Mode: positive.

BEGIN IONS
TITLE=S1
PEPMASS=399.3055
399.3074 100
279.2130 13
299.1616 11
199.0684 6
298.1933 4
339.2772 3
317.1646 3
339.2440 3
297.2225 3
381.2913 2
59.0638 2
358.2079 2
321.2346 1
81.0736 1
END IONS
Ion formula probably C21H44NaO5+. This ion alone may not settle the call. Retention 2.2 min.

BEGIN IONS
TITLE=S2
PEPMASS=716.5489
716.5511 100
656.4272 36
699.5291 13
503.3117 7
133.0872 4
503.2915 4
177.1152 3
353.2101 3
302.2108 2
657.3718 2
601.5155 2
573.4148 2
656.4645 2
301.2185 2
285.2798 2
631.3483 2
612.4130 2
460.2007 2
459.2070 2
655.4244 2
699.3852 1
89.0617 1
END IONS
Likely formula C36H74O12 ([M+NH4]+, ion C36H78NO12+). Retention 2.2 min.

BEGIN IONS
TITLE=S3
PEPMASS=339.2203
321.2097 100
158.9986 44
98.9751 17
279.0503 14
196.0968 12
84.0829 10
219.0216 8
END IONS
Likely metal adduct ion. Retention 2.5 min.

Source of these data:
Source: Homo sapiens
Run details: material: white adipose tissue; dose: 1 uM; time: 7 days; method: positive ion mode
Study: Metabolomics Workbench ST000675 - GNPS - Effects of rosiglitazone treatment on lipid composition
Keywords: Metabolomics Workbench, ST000675, MS analysis
Accession: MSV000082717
